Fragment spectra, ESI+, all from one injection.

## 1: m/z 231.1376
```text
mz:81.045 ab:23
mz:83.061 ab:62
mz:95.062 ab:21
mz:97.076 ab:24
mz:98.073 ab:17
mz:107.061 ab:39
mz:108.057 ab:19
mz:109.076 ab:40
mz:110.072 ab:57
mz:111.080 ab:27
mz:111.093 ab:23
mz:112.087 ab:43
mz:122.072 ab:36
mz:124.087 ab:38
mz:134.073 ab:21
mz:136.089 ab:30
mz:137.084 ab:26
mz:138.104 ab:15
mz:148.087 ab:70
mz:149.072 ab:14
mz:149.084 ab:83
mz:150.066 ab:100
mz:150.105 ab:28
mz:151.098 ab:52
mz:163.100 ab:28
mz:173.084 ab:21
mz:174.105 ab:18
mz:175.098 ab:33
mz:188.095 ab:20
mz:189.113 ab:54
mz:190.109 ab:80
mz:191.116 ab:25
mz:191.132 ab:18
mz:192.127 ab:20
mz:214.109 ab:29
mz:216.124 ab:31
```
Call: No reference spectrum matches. No confident formula. Small ions: 124.087 C6H10N3+, 122.072 C6H8N3+, 112.087 C5H10N3+, 110.072 C5H8N3+, 109.076 C6H9N2+, 97.076 C5H9N2+, 83.061 C4H7N2+, 81.045 C4H5N2+. tR 425 s.

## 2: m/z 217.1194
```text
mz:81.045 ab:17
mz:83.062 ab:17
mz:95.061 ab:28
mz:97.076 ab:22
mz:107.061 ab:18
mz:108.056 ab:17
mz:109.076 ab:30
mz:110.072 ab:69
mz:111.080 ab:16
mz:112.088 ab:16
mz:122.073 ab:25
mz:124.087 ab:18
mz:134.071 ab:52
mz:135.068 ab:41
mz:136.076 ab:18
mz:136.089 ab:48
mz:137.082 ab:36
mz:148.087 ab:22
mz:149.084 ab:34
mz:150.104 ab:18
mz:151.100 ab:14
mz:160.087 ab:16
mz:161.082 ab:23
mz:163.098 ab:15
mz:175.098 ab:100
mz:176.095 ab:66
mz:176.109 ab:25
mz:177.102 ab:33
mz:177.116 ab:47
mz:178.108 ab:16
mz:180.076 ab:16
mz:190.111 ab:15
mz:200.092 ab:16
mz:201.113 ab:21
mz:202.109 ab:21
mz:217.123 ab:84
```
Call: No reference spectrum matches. No confident formula. Small ions: 160.087 C9H10N3+, 148.087 C8H10N3+, 134.071 C7H8N3+, 124.087 C6H10N3+, 110.072 C5H8N3+, 109.076 C6H9N2+, 108.056 C5H6N3+, 97.076 C5H9N2+, 95.061 C5H7N2+, 81.045 C4H5N2+. tR 427 s.

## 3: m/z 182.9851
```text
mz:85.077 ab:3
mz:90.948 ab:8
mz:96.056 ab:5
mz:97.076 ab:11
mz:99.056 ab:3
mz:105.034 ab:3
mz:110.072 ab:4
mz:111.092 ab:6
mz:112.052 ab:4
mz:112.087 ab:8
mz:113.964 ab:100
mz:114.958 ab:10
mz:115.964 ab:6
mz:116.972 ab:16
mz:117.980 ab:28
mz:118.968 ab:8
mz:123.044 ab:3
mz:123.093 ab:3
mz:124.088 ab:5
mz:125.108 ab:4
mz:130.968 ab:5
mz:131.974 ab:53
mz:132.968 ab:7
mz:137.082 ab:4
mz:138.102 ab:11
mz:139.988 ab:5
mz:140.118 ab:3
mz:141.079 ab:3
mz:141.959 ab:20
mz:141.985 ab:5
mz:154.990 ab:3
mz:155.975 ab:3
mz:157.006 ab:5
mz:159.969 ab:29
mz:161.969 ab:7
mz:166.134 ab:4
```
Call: Likely inorganic or metal-containing ion. (p = 0.80). tR 427 s.

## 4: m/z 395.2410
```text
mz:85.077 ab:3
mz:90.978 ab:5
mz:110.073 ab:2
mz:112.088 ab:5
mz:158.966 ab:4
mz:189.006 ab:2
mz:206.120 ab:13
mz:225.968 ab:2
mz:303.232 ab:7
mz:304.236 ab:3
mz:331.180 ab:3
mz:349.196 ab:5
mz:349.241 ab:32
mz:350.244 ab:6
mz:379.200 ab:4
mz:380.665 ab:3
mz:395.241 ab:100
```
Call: Tentative composition C20H36NaO6+. A better scan would help confirm this. tR 428 s.

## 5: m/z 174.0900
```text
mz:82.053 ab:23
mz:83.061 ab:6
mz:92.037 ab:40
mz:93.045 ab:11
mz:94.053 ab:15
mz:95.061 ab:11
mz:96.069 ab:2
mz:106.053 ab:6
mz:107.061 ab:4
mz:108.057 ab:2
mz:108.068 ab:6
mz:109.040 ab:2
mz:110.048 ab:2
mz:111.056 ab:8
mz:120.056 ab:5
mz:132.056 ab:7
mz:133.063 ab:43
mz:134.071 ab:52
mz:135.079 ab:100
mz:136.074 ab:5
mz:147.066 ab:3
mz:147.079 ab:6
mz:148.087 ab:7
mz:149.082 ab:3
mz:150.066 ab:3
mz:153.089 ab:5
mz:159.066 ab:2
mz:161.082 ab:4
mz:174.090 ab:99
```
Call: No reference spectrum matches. No confident formula. Small ions: 134.071 C7H8N3+, 132.056 C7H6N3+, 95.061 C5H7N2+. tR 428 s.

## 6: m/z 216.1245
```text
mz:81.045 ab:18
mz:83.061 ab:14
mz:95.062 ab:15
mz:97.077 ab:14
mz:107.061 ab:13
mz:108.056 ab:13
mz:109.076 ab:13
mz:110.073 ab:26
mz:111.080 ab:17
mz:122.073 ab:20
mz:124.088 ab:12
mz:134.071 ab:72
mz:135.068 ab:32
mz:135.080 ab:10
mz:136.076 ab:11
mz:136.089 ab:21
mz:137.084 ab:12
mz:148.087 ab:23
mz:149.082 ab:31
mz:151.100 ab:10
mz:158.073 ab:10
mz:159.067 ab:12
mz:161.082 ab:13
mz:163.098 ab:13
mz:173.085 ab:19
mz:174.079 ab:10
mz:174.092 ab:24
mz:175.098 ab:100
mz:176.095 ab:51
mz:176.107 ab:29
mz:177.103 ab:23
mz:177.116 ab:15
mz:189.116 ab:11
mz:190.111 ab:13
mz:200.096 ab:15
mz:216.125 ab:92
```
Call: Ion formula C11H14N5+; adduct and structure open. A better scan would help confirm this. (p = 0.98). tR 428 s.
Peaks: 81.045: C4H5N2+; 83.061: C4H7N2+; 97.077: C5H9N2+; 107.061: C6H7N2+; 108.056: C5H6N3+; 109.076: C6H9N2+; 134.071: C7H8N3+ (loss of C4H6N2); 148.087: C8H10N3+ (loss of C3H4N2); 149.082: C7H9N4+ (loss of C4H5N); 159.067: C8H7N4+ (loss of C3H7N); 161.082: C8H9N4+ (loss of C3H5N); 163.098: C8H11N4+ (loss of C3H3N); 174.079: C8H8N5+ (loss of C3H6); 175.098: C9H11N4+ (loss of C2H3N); 216.125: C11H14N5+ precursor

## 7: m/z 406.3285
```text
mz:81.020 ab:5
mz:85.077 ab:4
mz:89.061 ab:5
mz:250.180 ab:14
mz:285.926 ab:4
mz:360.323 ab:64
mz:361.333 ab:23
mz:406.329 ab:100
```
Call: Tentative composition C23H45NNaO3+. A better scan would help confirm this. (p = 0.80). tR 429 s.
Peaks: 360.323: C22H43NNaO+ (loss of CH2O2); 406.329: C23H45NNaO3+ precursor

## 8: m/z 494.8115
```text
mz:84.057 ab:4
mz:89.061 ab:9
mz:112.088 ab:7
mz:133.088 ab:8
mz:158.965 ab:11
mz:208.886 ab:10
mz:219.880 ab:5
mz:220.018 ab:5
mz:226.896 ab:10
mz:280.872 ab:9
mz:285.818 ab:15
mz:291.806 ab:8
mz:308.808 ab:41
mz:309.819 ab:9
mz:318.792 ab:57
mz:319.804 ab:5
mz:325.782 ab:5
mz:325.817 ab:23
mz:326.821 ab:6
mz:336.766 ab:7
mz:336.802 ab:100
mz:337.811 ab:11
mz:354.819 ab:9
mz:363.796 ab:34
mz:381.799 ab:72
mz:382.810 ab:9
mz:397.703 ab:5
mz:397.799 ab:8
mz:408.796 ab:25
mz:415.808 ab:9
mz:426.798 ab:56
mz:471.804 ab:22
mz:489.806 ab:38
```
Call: Likely inorganic or metal-containing ion. (p = 0.80). tR 429 s.

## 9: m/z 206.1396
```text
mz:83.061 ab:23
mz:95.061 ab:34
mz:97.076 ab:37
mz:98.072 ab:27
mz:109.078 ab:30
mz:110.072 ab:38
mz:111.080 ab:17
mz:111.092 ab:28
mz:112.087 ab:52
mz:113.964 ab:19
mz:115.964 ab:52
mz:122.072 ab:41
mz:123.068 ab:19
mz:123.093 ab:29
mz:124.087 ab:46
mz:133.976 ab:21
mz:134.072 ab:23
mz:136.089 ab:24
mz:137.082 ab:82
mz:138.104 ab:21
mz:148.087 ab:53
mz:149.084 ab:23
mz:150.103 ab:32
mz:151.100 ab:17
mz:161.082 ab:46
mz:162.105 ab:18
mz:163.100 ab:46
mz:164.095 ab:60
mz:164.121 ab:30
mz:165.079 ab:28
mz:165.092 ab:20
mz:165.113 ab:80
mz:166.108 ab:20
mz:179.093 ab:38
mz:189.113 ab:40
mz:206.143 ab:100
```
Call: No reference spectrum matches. No confident formula. Mass differences fit NH3 to 189.113, C2H7N to 161.082. Small ions: 150.103 C8H12N3+, 148.087 C8H10N3+, 134.072 C7H8N3+, 124.087 C6H10N3+, 122.072 C6H8N3+, 112.087 C5H10N3+, 111.092 C6H11N2+, 110.072 C5H8N3+, 97.076 C5H9N2+, 95.061 C5H7N2+, 83.061 C4H7N2+. tR 429 s.

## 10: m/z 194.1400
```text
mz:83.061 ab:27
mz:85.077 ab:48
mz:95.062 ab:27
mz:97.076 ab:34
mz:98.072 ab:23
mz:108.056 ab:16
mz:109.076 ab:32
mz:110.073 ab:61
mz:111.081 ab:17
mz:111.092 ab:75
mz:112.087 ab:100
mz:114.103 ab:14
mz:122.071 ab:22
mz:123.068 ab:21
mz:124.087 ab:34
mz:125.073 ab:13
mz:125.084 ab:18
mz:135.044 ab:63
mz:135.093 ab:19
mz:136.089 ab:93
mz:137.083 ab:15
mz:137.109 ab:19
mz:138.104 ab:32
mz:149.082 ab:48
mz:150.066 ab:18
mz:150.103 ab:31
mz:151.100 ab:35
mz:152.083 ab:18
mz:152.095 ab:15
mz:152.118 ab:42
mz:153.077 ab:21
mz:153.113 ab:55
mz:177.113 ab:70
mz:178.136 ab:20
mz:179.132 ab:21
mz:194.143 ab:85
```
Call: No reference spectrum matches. No confident formula. Mass differences fit NH3 to 177.113, C3H6 to 152.095, C2H7N to 149.082. Small ions: 153.113 C7H13N4+, 152.118 C8H14N3+, 150.103 C8H12N3+, 124.087 C6H10N3+, 122.071 C6H8N3+, 114.103 C5H12N3+, 112.087 C5H10N3+, 111.092 C6H11N2+, 109.076 C6H9N2+, 108.056 C5H6N3+, 97.076 C5H9N2+, 85.077 C4H9N2+, 83.061 C4H7N2+. tR 430 s.

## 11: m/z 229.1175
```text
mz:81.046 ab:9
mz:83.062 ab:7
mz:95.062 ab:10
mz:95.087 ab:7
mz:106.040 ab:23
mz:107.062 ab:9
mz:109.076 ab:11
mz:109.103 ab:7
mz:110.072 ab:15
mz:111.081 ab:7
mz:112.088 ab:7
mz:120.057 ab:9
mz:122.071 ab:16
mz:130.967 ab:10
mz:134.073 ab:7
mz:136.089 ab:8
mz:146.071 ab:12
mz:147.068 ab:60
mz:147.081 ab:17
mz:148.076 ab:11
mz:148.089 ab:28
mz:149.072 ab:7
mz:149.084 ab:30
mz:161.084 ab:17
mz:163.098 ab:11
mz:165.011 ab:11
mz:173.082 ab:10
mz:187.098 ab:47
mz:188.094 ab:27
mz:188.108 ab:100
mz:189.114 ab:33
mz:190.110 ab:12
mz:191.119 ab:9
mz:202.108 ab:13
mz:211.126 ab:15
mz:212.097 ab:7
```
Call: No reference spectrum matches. No confident formula. Mass differences fit HCN to 202.108. Small ions: 146.071 C8H8N3+, 122.071 C6H8N3+, 111.081 C7H11O+, 110.072 C5H8N3+, 109.076 C6H9N2+, 106.040 C5H4N3+. tR 432 s.

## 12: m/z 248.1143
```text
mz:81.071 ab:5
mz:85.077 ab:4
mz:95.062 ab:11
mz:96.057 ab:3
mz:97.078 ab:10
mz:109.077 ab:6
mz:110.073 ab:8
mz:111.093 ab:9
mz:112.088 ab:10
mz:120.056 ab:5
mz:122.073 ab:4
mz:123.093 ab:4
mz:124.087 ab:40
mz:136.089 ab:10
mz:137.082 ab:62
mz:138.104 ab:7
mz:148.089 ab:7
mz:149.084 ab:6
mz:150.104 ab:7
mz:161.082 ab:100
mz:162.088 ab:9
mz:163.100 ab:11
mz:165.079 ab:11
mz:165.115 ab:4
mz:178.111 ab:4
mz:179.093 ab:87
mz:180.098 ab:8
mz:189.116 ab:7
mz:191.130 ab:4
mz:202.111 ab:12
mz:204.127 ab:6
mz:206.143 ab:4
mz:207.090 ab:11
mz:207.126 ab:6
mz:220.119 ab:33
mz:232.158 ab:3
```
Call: Tentative composition C11H14N5O2+. (p = 0.61). tR 432 s.
Peaks: 81.071: C6H9+; 85.077: C4H9N2+; 109.077: C6H9N2+; 120.056: C6H6N3+; 122.073: C6H8N3+; 124.087: C6H10N3+; 137.082: C6H9N4+; 161.082: C8H9N4+ (loss of C3H5NO2); 165.079: C9H11NO2+•; 165.115: C8H13N4+ (loss of C3HNO2); 179.093: C8H11N4O+ (loss of C3H3NO); 220.119: C10H14N5O+ (loss of CO)

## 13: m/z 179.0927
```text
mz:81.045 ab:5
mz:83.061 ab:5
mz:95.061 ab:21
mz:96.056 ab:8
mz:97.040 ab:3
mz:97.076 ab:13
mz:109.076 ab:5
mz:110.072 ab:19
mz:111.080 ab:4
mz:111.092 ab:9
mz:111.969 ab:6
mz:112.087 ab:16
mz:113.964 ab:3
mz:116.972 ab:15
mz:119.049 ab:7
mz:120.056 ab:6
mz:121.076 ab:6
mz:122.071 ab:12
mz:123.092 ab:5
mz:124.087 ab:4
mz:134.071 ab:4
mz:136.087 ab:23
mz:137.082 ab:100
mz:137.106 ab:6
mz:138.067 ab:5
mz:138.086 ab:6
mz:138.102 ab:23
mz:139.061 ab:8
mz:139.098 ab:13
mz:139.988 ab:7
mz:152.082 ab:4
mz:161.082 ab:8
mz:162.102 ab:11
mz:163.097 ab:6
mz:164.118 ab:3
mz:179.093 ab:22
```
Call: C8H11N4O+; most likely C8H10N4O as [M+H]+. No structure assigned. (p = 0.83). tR 433 s.
Peaks: 81.045: C4H5N2+ (loss of C4H6N2O); 83.061: C4H7N2+ (loss of C4H4N2O); 95.061: C5H7N2+ (loss of C3H4N2O); 96.056: C4H6N3+ (loss of C4H5NO); 97.076: C5H9N2+ (loss of C3H2N2O); 109.076: C6H9N2+ (loss of C2H2N2O); 110.072: C5H8N3+ (loss of C3H3NO); 111.092: C6H11N2+ (loss of C2N2O); 112.087: C5H10N3+ (loss of C3HNO); 120.056: C6H6N3+ (loss of C2H5NO); 121.076: C7H9N2+ (loss of CH2N2O); 122.071: C6H8N3+ (loss of C2H3NO); 123.092: C7H11N2+ (loss of CN2O); 136.087: C7H10N3+ (loss of HNCO); 137.082: C6H9N4+ (loss of C2H2O); 138.067: C6H8N3O+ (loss of C2H3N); 139.061: C5H7N4O+ (loss of C3H4); 161.082: C8H9N4+ (loss of H2O); 179.093: C8H11N4O+ precursor

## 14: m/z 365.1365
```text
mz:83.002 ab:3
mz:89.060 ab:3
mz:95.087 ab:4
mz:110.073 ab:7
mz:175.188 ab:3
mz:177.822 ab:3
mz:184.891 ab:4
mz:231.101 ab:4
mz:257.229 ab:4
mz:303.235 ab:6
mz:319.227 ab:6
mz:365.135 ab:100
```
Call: Tentative composition C20H22NaO5+. A better scan would help confirm this. tR 433 s.

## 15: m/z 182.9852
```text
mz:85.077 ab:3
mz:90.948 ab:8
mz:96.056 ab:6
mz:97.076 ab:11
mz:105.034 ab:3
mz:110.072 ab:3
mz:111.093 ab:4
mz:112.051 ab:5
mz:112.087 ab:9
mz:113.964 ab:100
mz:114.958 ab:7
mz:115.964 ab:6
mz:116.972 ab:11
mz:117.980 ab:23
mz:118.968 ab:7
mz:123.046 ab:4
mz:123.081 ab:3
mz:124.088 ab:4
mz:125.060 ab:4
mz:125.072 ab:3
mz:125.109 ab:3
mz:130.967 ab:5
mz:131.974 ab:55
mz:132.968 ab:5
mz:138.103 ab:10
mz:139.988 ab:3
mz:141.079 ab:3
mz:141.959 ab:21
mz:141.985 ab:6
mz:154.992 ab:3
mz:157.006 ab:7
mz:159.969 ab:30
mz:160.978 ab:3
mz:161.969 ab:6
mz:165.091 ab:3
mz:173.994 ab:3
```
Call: Likely inorganic or metal-containing ion. (p = 0.80). tR 433 s.

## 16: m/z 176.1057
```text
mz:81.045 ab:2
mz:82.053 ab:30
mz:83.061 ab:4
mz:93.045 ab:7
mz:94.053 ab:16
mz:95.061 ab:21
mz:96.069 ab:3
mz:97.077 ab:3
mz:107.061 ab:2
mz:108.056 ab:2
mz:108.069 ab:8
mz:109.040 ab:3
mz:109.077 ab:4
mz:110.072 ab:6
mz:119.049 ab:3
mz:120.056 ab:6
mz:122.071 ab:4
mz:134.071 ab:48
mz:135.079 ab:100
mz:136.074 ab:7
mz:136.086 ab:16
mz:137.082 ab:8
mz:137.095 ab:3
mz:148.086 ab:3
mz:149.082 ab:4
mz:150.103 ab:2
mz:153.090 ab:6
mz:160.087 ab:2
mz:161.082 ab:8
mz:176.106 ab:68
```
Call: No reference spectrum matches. No confident formula. Small ions: 134.071 C7H8N3+, 120.056 C6H6N3+, 110.072 C5H8N3+. tR 434 s.

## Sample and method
Listed for the study as a whole: Homo sapiens, environmental samples
MS platform: Orbitrap (Q-Exactive)
Preparation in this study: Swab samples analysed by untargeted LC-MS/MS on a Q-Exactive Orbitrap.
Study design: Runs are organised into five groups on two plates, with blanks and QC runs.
Sample: material: swab
MassIVE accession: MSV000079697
